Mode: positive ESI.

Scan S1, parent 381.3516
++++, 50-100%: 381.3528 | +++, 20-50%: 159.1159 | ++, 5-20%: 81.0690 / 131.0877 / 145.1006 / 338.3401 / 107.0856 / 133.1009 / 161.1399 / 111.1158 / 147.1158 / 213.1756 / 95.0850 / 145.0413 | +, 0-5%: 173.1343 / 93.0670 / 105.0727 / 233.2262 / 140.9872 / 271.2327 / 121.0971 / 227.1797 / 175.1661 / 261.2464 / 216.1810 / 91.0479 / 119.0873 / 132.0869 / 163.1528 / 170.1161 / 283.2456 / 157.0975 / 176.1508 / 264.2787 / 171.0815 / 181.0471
Composition C28H45+; not identified further. This scan alone may not settle the call. RT = 489 s

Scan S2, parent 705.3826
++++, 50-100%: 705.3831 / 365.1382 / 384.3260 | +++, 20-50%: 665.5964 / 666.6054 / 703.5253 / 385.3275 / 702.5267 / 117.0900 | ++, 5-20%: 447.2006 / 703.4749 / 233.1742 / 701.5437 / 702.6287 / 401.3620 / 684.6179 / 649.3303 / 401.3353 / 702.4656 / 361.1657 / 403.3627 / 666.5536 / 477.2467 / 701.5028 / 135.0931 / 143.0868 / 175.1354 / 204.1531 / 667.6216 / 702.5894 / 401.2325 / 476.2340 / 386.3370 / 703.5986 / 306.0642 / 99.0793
Ion formula probably C36H58NaO12+. This scan alone may not settle the call. RT = 489 s

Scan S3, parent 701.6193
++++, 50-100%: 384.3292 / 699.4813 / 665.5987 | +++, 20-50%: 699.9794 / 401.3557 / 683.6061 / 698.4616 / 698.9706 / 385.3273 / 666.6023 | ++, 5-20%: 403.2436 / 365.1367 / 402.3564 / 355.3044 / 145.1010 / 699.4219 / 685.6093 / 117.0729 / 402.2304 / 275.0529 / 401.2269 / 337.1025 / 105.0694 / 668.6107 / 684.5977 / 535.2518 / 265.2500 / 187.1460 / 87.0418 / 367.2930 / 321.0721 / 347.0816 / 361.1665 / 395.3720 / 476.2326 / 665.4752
Ion formula probably C44H81N2O4+. RT = 490 s

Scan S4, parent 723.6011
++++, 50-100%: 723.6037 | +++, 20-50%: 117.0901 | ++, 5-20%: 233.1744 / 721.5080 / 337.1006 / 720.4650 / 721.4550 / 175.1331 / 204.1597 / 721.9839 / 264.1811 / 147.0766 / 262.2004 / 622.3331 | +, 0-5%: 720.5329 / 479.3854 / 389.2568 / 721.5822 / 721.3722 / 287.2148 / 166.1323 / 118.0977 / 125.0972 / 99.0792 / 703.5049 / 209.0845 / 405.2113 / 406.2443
Ion formula probably C44H80N2NaO4+. This ion alone may not settle the call. RT = 490 s

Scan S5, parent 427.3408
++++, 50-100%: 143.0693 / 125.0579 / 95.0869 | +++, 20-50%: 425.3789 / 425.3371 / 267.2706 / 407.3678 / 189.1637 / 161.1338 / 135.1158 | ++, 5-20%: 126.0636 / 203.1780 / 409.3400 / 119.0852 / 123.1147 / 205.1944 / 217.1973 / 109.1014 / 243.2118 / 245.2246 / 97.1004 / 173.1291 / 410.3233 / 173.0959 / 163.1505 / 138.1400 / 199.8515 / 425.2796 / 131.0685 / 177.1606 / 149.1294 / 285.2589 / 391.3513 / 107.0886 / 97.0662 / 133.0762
By mass alone: 161.1338 C12H17+, 109.1014 C8H13+, 97.1004 C7H13+, 97.0662 C6H9O+, 95.0869 C7H11+. RT = 491 s

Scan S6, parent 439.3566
++++, 50-100%: 439.3579 [C30H47O2+ (precursor)] | +, 0-5%: 287.2357 [C20H31O+] / 147.1171 [C11H15+] / 301.2210 / 149.0978 / 137.1325 [C10H17+] / 119.0834 / 121.1050 / 233.1913 [C16H25O+] / 163.1125 [C11H15O+] / 165.1273 [C11H17O+] / 123.0801 [C8H11O+] / 187.1496 [C14H19+] / 191.1800 [C14H23+] / 421.3519 / 135.1165 [C10H15+] / 145.0973 / 205.1600 [C14H21O+] / 123.1154 / 177.1693 / 217.1961 [C16H25+] / 233.1517 / 177.1278 [C12H17O+] / 175.1461 / 81.0691 [C6H9+] / 163.1467 / 219.1300 / 133.1097 / 234.1633 / 247.1619 / 259.2054 [C18H27O+] / 83.0856 [C6H11+] / 109.1008 [C8H13+] / 171.1176 [C13H15+] / 215.1799 [C16H23+] / 343.2621 [C23H35O2+]
C30H47O2+; most likely C30H46O2 as [M+H]+. No structure assigned. Class: Prenol lipids. RT = 494 s.
Structure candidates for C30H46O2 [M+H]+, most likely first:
- 17% Olean-12-ene-3,11-dione, CC1(C)CCC2(C)CCC3(C)C(=CC(=O)C4C5(C)CCC(=O)C(C)(C)C5CCC43C)C2C1
- 15% CC1CCC2(C)CCC3(C)C(=CC(=O)C4C5(C)CCC(=O)C(C)(C)C5CCC43C)C2C1C
- 13% CC1(CO)CCC2(C)CCC3(C)C(=CC(=O)C4C5(C)CC=CC(C)(C)C5CCC43C)C2C1
- 55% other

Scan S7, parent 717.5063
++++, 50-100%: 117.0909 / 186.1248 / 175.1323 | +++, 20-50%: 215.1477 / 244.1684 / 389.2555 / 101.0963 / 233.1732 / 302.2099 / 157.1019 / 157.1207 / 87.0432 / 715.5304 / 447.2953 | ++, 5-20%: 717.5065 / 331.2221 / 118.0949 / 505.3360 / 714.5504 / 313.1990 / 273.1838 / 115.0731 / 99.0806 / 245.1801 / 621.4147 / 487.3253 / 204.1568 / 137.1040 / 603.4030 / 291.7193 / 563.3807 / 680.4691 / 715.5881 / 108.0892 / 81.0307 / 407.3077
By mass alone: 157.1019 C12H13+, 87.0432 C4H7O2+. RT = 494 s

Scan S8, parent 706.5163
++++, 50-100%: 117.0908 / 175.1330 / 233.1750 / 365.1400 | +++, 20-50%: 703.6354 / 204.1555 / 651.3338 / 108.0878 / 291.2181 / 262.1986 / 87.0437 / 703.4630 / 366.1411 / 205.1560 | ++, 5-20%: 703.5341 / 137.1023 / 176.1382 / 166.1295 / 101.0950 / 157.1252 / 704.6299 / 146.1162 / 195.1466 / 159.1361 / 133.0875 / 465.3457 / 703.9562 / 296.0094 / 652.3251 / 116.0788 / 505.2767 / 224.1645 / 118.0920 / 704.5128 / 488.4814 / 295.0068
By mass alone: 87.0437 C4H7O2+. RT = 495 s

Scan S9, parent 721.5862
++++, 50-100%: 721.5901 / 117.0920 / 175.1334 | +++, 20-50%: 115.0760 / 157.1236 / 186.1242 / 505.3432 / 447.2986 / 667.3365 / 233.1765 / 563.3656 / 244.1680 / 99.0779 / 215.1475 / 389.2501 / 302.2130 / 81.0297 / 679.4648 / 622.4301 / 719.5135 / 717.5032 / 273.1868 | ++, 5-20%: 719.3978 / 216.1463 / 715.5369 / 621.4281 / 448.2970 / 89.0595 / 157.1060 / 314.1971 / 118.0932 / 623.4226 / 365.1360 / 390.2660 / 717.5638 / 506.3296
By mass alone: 157.1236 C9H17O2+, 117.0920 C6H13O2+, 89.0595 C4H9O2+. Possible markers: 89.0595 (polyethylene glycol unit). RT = 496 s

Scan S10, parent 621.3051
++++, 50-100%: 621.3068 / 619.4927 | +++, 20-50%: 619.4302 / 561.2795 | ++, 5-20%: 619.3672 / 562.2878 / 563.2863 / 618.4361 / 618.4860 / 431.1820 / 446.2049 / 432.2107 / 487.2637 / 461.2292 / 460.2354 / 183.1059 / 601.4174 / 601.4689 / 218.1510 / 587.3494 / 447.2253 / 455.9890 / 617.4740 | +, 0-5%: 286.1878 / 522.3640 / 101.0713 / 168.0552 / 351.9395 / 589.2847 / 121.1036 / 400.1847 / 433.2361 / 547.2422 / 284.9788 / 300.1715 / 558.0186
Ion formula probably C37H41N4O5+. This scan alone may not settle the call. RT = 497 s

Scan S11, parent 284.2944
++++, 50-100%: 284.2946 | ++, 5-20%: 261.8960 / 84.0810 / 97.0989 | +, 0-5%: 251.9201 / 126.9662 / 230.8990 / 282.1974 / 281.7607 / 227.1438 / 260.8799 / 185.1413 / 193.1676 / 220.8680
Ion formula probably C18H38NO+. This scan alone may not settle the call. RT = 497 s

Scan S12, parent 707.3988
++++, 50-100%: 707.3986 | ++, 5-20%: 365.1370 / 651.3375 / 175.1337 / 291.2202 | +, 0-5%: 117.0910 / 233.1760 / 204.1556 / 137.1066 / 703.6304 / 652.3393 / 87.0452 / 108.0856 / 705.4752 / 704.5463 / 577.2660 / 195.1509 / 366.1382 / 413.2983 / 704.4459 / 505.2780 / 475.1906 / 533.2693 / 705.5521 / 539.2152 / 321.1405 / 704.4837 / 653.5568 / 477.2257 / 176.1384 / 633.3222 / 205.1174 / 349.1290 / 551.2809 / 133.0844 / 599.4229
Precursor loses C4H8 to 651.3375. By mass alone: 87.0452 C4H7O2+. RT = 498 s

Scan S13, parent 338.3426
++++, 50-100%: 338.3436 [C22H44NO+ (precursor)] | ++, 5-20%: 321.3172 [C22H41O+] / 139.1124 [C9H15O+] / 81.0708 [C6H9+] | +, 0-5%: 83.0857 [C6H11+] / 322.3131 [C21H40NO+] / 114.0913 [C6H12NO+] / 97.1008 [C7H13+] / 303.3065 [C22H39+] / 111.1161 [C8H15+] / 121.1023 [C9H13+] / 85.1012 [C6H13+] / 184.1751 / 156.1387 [C9H18NO+] / 142.1241 [C8H16NO+] / 125.0945 / 170.1628 / 113.1299 / 95.0876 / 149.1349 / 226.2177 [C14H28NO+] / 123.1216 / 240.2388 / 304.3134 / 111.0789 / 153.1642 [C11H21+] / 98.1033 / 109.1001 [C8H13+] / 135.1183 [C10H15+] / 268.2615 / 234.2352 / 254.2458 / 100.1121 [C6H14N+] / 290.8589 / 198.1850 [C12H24NO+] / 212.2022 [C13H26NO+]
Tentatively the lipid FA 22:1 amide (C22H43NO, [M+H]+). RT = 499 s

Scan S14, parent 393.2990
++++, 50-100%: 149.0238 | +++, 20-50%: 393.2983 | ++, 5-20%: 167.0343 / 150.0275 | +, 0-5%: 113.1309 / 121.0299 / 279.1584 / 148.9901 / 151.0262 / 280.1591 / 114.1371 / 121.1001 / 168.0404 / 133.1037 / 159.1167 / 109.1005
C22H42NaO4+; most likely C22H42O4 as [M+Na]+. No structure assigned. RT = 500 s

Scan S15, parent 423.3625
++++, 50-100%: 423.3626 [C30H47O+ (precursor)] | +++, 20-50%: 327.2686 [C23H35O+] | ++, 5-20%: 121.1014 [C9H13+] / 339.2670 [C24H35O+] / 328.2733 / 219.1750 [C15H23O+] / 135.1188 / 133.0984 / 205.1942 [C15H25+] / 123.1159 [C9H15+] / 109.1015 [C8H13+] / 147.1182 [C11H15+] / 137.1308 / 163.1111 [C11H15O+] / 107.0837 / 191.1805 [C14H23+] / 161.1351 / 159.1176 [C12H15+] / 205.1568 / 95.0858 [C7H11+] / 217.1971 [C16H25+] / 177.1642 [C13H21+] / 193.1560 / 175.1503 / 119.0861 [C9H11+] / 201.1628 [C15H21+] / 187.1496 [C14H19+] / 149.1319 [C11H17+] / 231.2079 / 145.1010 [C11H13+] / 220.1790 | +, 0-5%: 271.2416 [C20H31+] / 245.1878 / 245.2289 / 421.2387 / 81.0696 [C6H9+]
C30H47O+; most likely C30H46O as [M+H]+. No structure assigned. RT = 501 s

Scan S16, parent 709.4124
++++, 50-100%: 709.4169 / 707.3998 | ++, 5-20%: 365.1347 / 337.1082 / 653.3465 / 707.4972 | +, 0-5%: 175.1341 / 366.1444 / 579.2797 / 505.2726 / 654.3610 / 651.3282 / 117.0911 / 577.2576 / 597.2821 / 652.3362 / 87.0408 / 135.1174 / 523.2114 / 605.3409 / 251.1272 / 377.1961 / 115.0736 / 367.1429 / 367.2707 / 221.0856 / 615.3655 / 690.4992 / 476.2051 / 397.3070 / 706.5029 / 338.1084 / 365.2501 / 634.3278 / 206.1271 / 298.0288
Candidate ion formulas, none certain: C45H57O7+ (score 0.09, explains 87%). RT = 501 s

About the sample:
Sample origin: Homo sapiens
Instrument: maXis
Material: feces
Title: Danone fermentation study
